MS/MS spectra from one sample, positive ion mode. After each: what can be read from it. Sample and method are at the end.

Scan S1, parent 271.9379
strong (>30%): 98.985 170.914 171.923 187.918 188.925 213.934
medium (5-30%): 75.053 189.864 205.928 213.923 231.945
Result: Reads as inorganic or metal-containing ion. (p = 0.65). It comes off at 48 s.

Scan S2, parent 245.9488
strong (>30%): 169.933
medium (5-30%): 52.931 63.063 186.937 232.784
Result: Reads as inorganic or metal-containing ion. (p = 0.65). It comes off at 798 s.

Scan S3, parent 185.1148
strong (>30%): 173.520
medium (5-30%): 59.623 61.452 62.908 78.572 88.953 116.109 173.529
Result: Reads as inorganic or metal-containing ion. This scan alone may not settle the call. (p = 0.78). It comes off at 474 s.

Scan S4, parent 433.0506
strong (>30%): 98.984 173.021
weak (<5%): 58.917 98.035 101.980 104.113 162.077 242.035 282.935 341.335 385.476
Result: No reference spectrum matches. No confident formula. It comes off at 45 s.

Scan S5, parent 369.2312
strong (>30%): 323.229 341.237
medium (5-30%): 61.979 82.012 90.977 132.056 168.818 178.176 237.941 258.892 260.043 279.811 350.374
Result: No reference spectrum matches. No confident formula. Precursor loses CO to 341.237. It comes off at 666 s.

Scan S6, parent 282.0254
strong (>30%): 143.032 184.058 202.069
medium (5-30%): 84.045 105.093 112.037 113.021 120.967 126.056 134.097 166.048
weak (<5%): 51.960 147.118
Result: Tentative composition C6H13NNaO8S+. (p = 0.76). It comes off at 39 s.
Ranked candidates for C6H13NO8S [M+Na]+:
  beta-Glucosamine sulfate, O=S(=O)(O)NC1C(O)OC(CO)C(O)C1O, p=0.28
  not listed, p=0.72
Assigned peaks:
  m/z 84.045 C4H6NO+
  m/z 112.037 C3H7NNaO2+
  m/z 113.021 C3H6NaO3+
  m/z 126.056 C6H8NO2+
  m/z 143.032 C4H8NaO4+
  m/z 184.058 C6H11NNaO4+ (H2O4S lost)
  m/z 202.069 C6H13NNaO5+ (SO3 lost)

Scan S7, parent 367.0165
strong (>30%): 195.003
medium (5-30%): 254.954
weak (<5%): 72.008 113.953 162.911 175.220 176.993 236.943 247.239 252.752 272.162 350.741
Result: Tentative composition C6H18NaO12P2+. (p = 0.51). It comes off at 44 s.
Assigned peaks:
  m/z 195.003 C3H9NaO6P+

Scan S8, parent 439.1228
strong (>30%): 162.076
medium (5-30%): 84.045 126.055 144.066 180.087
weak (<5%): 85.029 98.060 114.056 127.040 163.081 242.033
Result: Tentative composition C12H27N2O13S+. (p = 0.51). It comes off at 39 s.
Assigned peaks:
  m/z 84.045 C4H6NO+
  m/z 85.029 C4H5O2+
  m/z 126.055 C6H8NO2+
  m/z 144.066 C6H10NO3+
  m/z 162.076 C6H12NO4+
  m/z 180.087 C6H14NO5+

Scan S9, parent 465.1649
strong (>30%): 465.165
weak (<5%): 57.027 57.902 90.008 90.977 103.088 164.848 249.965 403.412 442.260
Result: [M+Na]+ of C21H31O8P; best candidate, uncertain: Hydrocortisone phosphate, CC12CCC(=O)C=C1CCC1C2C(O)CC2(C)C1CCC2(O)C(=O)COP(=O)(O)O. It comes off at 599 s.

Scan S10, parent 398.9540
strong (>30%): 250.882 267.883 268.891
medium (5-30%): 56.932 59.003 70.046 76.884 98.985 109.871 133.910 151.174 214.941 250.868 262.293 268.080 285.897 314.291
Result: Reads as inorganic or metal-containing ion. (p = 0.65). It comes off at 48 s.

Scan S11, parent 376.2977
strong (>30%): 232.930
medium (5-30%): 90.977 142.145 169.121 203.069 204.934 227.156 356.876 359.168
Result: Composition C22H43KNO+; not identified further. This ion alone may not settle the call. Some main peaks are unassigned, so the spectrum may be mixed. It comes off at 687 s.

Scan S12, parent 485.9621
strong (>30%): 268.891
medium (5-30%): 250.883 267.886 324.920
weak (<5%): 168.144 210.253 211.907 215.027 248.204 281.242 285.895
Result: Reads as inorganic or metal-containing ion. (p = 0.65). It comes off at 46 s.

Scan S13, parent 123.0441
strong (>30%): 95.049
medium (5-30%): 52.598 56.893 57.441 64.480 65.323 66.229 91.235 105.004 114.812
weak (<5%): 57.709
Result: C7H7O2+; most likely C7H6O2 as [M+H]+. No structure assigned. (p = 0.89). It comes off at 49 s.
Ranked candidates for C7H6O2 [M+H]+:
  4-hydroxybenzaldehyde, O=Cc1ccc(O)cc1, p=0.30
  not listed, p=0.70
Assigned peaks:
  m/z 95.049 C6H7O+ (CO lost)

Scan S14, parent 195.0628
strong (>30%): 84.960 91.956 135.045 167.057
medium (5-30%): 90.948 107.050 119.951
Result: Tentative composition C8H12NaO4+. Possibly formed in the source. Some main peaks are unassigned, so the spectrum may be mixed. It comes off at 477 s.

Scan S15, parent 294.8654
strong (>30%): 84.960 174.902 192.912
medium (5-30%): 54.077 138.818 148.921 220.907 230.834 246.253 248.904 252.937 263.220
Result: Reads as inorganic or metal-containing ion. (p = 0.80). It comes off at 529 s.

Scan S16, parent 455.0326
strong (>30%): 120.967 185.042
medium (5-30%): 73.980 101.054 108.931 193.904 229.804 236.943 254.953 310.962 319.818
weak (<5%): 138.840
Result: Reads as inorganic or metal-containing ion. (p = 0.80). It comes off at 48 s.

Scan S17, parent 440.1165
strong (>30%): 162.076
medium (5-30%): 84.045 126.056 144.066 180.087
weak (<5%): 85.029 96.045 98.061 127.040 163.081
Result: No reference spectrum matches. No confident formula. It comes off at 43 s.

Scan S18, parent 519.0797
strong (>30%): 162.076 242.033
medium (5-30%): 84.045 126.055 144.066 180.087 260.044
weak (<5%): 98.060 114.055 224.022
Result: Tentative composition C12H27N2O16S2+. (p = 0.51). It comes off at 40 s.
Assigned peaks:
  m/z 84.045 C4H6NO+
  m/z 98.060 C5H8NO+
  m/z 126.055 C6H8NO2+
  m/z 144.066 C6H10NO3+
  m/z 162.076 C6H12NO4+
  m/z 242.033 C6H12NO7S+
  m/z 260.044 C6H14NO8S+

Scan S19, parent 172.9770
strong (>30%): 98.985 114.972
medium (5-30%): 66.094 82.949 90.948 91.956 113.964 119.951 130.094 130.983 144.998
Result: Reads as inorganic or metal-containing ion. (p = 0.80). It comes off at 131 s.

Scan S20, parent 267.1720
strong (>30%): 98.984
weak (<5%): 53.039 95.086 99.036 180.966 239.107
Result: C12H28O4P+; most likely C12H27O4P as [M+H]+. No structure assigned. Likely class: Organic phosphoric acids and derivatives. (p = 0.89). It comes off at 616 s.
Ranked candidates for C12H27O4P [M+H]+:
  Tributyl phosphate, CCCCOP(=O)(OCCCC)OCCCC, p=0.35
  Triisobutyl phosphate, CC(C)COP(=O)(OCC(C)C)OCC(C)C, p=0.05
  not listed, p=0.60
Assigned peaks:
  m/z 98.984 H4O4P+

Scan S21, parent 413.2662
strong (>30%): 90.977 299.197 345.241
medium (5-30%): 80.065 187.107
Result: Tentative composition C24H38NaO4+. (p = 0.54). It comes off at 653 s.
Assigned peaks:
  m/z 299.197 C18H28NaO2+
  m/z 345.241 C20H34NaO3+ (C4H4O lost)

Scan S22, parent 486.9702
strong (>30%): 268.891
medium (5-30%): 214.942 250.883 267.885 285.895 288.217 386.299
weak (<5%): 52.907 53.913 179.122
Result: Reads as inorganic or metal-containing ion. (p = 0.65). It comes off at 48 s.

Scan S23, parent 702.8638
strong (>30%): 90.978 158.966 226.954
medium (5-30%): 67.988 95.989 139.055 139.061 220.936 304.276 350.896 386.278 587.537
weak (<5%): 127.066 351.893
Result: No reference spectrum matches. No confident formula. It comes off at 661 s.

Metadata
Mass spectrometer: Thermo Fusion
Run type: standard
Material: metabolite standards
Study: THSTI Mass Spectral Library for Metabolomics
Keywords: metabolomics, standards
